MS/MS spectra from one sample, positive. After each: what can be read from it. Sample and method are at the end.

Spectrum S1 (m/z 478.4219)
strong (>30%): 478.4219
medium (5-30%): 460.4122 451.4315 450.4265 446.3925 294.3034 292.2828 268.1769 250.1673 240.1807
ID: Neutral losses: CO to 450.4265. Elutes at 7.9 min.

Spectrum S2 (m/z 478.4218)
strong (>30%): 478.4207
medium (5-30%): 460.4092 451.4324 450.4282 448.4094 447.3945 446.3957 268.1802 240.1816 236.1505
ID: Neutral losses: H2O to 460.4092, CH2O to 448.4094, CH4O to 446.3957. Elutes at 7.9 min.

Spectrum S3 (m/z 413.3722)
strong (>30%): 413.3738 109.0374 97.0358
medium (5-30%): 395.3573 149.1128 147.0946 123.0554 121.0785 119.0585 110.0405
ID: Small ions: 123.0554 C6H7N2O+. Elutes at 8.1 min.

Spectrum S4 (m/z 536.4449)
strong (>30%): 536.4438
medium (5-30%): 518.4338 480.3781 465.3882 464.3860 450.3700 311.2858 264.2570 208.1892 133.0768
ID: Neutral losses: H2O to 518.4338. Elutes at 8.1 min.

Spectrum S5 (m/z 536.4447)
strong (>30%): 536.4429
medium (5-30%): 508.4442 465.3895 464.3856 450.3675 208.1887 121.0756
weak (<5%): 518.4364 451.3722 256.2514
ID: Small ions: 121.0756 C7H9N2+. Elutes at 8.2 min.

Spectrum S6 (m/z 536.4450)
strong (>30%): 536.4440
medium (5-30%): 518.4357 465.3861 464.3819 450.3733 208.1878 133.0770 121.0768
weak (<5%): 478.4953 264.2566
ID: Not annotated. Elutes at 8.2 min.

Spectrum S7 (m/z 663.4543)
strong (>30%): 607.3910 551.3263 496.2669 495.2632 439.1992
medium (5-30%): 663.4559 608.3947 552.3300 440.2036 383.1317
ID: Neutral losses: C4H8 to 607.3910. Composition C42H64O4P+; not identified further. This scan alone may not settle the call. Elutes at 8.3 min.

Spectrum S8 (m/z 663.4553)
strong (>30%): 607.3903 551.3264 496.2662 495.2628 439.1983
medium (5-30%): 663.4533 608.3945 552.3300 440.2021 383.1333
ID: Neutral losses: C4H8 to 607.3903. Composition C42H64O4P+; not identified further. This scan alone may not settle the call. Elutes at 8.3 min.

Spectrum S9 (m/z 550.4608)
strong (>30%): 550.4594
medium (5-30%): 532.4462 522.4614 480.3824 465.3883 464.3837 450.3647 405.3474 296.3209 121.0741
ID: Unassigned. Elutes at 8.5 min.

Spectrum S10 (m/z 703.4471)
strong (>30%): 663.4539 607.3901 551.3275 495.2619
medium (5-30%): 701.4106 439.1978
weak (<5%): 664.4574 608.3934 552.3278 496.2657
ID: Ion formula probably C42H65NaO5P+. Elutes at 8.5 min.

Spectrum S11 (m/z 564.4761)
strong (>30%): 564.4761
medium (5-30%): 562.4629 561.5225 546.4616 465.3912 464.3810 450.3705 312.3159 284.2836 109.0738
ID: No confident match or formula. Elutes at 8.7 min.

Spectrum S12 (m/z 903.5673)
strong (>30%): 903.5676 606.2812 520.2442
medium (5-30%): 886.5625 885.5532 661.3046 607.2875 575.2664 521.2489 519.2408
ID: Neutral losses: H2O to 885.5532. Ion formula probably C55H75N4O7+. This scan alone may not settle the call. Elutes at 8.8 min.

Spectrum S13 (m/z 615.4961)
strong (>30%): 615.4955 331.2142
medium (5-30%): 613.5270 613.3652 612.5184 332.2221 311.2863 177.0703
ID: Tentative formulas, best first: C34H67N2O7+ (57% of fragment height). Elutes at 8.8 min.

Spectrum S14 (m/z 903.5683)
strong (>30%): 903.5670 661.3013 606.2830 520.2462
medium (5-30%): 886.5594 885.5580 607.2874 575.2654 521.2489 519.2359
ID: Likely formula C55H74N4O7 ([M+H]+, ion C55H75N4O7+). This scan alone may not settle the call. Elutes at 8.8 min.

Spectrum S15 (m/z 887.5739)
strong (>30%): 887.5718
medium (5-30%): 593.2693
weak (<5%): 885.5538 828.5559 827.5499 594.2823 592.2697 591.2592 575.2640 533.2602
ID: Neutral losses: C2H4O2 to 827.5499. Elutes at 8.8 min.

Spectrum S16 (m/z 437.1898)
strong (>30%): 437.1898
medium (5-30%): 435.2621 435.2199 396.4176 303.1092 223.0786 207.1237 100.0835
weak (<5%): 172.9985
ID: Ion formula probably C25H29N2O3S+. This scan alone may not settle the call. Elutes at 9.0 min.

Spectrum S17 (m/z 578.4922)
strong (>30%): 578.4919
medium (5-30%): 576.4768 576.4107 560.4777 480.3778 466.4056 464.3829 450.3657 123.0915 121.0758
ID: Small ions: 123.0915 C7H11N2+, 121.0758 C7H9N2+. Elutes at 9.0 min.

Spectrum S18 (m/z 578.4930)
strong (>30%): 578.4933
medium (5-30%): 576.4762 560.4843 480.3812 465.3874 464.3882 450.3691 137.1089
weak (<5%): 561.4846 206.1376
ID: No annotation. Elutes at 9.0 min.

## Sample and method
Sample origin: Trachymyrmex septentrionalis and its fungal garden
Instrument: impact HD
Extract: dichloromethane:methanol 2:1
Latitude and longitude as deposited: 39.87 N, 74.53 W
Material: fungus garden
Dataset: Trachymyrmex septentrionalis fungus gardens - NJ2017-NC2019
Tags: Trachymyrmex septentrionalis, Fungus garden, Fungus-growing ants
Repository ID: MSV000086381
